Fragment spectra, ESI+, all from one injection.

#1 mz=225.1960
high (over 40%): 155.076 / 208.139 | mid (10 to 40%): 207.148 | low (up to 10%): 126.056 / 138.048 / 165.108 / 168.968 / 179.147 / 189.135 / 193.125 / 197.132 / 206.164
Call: Ion formula C13H25N2O+; adduct and structure open. This scan alone may not settle the call. Much of the strong signal is not assigned to this ion. tR 6.9 min.

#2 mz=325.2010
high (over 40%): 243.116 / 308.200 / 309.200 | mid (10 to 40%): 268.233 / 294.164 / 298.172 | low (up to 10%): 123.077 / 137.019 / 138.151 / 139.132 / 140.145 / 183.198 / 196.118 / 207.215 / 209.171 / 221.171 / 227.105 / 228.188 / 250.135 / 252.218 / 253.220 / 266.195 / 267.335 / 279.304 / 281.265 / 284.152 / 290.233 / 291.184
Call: Ion formula probably C18H29O5+. This scan alone may not settle the call. Much of the strong signal is not assigned to this ion. tR 6.9 min.

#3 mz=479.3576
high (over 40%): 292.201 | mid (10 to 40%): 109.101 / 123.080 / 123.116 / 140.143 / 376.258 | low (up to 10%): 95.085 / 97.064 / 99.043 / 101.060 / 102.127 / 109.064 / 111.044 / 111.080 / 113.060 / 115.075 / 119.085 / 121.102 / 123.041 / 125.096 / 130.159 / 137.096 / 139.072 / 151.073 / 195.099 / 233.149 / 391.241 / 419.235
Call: Fragments with one fitting formula: 140.143 C9H18N+, 130.159 C8H20N+, 123.116 C9H15+, 121.102 C9H13+, 119.085 C9H11+, 109.101 C8H13+, 95.085 C7H11+. No confident formula. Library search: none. tR 7.0 min.

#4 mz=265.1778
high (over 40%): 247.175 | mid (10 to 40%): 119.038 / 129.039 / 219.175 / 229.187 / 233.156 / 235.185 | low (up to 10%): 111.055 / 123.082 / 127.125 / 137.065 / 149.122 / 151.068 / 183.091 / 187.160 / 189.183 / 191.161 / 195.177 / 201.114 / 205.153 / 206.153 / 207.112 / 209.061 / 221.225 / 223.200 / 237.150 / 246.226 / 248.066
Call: Ion formula C16H25O3+; adduct and structure open. This scan alone may not settle the call. Much of the strong signal is not assigned to this ion. tR 7.1 min.

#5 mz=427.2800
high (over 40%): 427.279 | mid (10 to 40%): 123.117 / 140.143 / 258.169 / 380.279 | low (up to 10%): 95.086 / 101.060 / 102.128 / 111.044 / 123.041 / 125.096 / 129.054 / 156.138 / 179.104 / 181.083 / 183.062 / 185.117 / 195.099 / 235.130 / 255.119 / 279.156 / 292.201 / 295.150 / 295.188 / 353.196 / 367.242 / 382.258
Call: Fragments with one fitting formula: 140.143 C9H18N+, 123.117 C9H15+, 102.128 C6H16N+. Candidate ion formulas, none certain: C22H39N2O6+ 0.28. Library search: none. tR 7.1 min.

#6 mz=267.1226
high (over 40%): 119.049 [C8H7O+] | mid (10 to 40%): 113.059 [C6H9O2+] / 121.064 [C8H9O+] / 121.101 [C9H13+] / 123.080 [C8H11O+] / 169.085 [C9H13O3+ loss of C5H6O2] / 249.184 / 267.119 [C14H19O5+ (precursor)] | low (up to 10%): 109.064 [C7H9O+] / 109.101 [C8H13+] / 123.116 [C9H15+] / 125.096 [C8H13O+] / 127.111 [C8H15O+] / 129.054 [C6H9O3+] / 133.101 [C10H13+] / 137.059 [C8H9O2+] / 137.096 [C9H13O+] / 139.111 [C9H15O+] / 161.132 [C12H17+] / 163.111 [C11H15O+] / 178.085 / 203.142 / 207.138 / 209.116 [C12H17O3+ loss of C2H2O2] / 221.152 / 221.189 / 231.173 / 249.148
Call: Ion formula probably C14H19O5+. tR 7.2 min.

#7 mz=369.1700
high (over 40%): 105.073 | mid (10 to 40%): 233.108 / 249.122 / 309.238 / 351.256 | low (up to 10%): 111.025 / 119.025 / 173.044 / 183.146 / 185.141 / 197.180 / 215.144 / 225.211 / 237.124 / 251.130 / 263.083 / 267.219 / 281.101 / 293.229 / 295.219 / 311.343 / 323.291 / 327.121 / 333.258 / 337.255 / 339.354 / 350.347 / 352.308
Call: Ion formula C22H25O5+; adduct and structure open. This scan alone may not settle the call. Much of the strong signal is not assigned to this ion. tR 7.3 min.

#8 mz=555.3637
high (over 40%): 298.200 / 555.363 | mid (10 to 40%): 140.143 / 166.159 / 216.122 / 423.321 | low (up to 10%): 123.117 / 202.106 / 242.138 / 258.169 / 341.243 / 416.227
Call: Losses from the precursor: C5H8O4 to 423.321. Fragments with one fitting formula: 166.159 C11H20N+, 140.143 C9H18N+, 123.117 C9H15+. Candidate ion formulas, none certain: C29H51N2O8+ 0.15. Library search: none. tR 7.3 min.

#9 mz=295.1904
high (over 40%): 109.101 [C8H13+] / 123.080 [C8H11O+] / 149.132 [C11H17+] / 277.215 / 295.187 [C17H27O4+ (precursor)] | mid (10 to 40%): 95.085 [C7H11+] / 97.065 [C6H9O+] / 99.044 [C5H7O2+] / 107.085 [C8H11+] / 111.080 [C7H11O+] / 119.085 [C9H11+] / 121.101 [C9H13+] / 123.117 [C9H15+] / 125.096 [C8H13O+] / 135.116 [C10H15+] / 137.096 [C9H13O+] / 139.111 [C9H15O+] / 155.106 [C9H15O2+] / 163.148 [C12H19+] / 167.142 [C11H19O+] / 179.143 [C12H19O+] / 181.158 [C12H21O+] / 191.179 [C14H23+] / 211.107 / 219.173 [C15H23O+ loss of C2H4O3] / 249.221 / 259.205 / 277.178 [C17H25O3+ loss of H2O]
Call: Ion formula C17H27O4+; adduct and structure open. tR 7.4 min.

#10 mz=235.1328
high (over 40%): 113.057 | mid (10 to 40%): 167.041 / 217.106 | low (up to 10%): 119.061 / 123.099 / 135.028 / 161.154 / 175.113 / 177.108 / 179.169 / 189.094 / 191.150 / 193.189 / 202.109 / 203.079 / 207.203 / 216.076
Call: Ion formula C14H19O3+; adduct and structure open. This scan alone may not settle the call. Much of the strong signal is not assigned to this ion. tR 7.4 min.

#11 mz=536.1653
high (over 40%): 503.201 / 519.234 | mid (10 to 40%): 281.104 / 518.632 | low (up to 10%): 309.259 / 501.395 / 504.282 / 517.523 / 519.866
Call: Likely siloxane background ion. This scan alone may not settle the call. tR 7.4 min.

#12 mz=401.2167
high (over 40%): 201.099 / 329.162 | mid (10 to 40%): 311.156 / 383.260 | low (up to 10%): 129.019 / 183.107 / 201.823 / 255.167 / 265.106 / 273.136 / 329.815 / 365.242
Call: Ion formula C20H33O8+; adduct and structure open. This scan alone may not settle the call. Much of the strong signal is not assigned to this ion. tR 7.8 min.

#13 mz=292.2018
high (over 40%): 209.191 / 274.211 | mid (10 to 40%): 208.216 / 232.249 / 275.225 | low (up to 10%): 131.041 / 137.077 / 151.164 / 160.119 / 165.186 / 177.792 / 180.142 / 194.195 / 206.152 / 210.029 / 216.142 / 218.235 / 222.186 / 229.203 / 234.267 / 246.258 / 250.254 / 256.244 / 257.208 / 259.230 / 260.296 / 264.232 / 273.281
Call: Ion formula C16H26N3O2+; adduct and structure open. This scan alone may not settle the call. tR 7.9 min.

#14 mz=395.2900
high (over 40%): 378.265 [C22H36NO4+ loss of NH3] / 395.294 [C22H39N2O4+ (precursor)] | mid (10 to 40%): 138.126 [C9H16N+] / 200.153 / 335.218 [C20H31O4+ loss of C2H8N2] / 377.351 | low (up to 10%): 90.032 [C6H4N+] / 101.949 / 106.891 / 113.058 / 119.048 [C8H7O+] / 123.080 [C8H11O+] / 140.143 [C9H18N+] / 148.879 / 171.842 / 216.267 / 243.253 / 282.973 / 299.863 / 311.178 / 335.256 [C21H35O3+ loss of CH4N2O] / 337.995 / 363.246 / 380.688
Call: Ion formula probably C22H39N2O4+. tR 7.9 min.

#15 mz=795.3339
high (over 40%): 409.233 / 675.307 [C37H48NaO10+] / 777.473 / 795.326 [C44H52NaO12+ (precursor)] | mid (10 to 40%): 665.519 / 765.791 / 778.393 | low (up to 10%): 423.303 / 467.433 / 511.259 / 535.422 / 551.332 / 567.413 / 581.420 / 585.461 / 619.372 / 623.482 / 663.523 / 671.353 / 683.601 / 721.771 / 735.568 / 737.403 / 742.469 / 745.816 / 759.278 / 760.721 / 763.566
Call: Ion C44H52NaO12+, likely [2M+Na]+ of C22H26O6; structure open. Another ion of the same compound would help confirm this. tR 8.1 min.

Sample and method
Source: Homo sapiens
Mass spectrometer: LTQ Orbitrap Velos
Study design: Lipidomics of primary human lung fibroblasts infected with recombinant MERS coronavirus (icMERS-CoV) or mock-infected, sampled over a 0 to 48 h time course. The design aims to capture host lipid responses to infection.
Time: 48 h
Material: primary lung fibroblasts
Method: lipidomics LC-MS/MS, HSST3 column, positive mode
Treatment: icMERS-CoV infection
Study: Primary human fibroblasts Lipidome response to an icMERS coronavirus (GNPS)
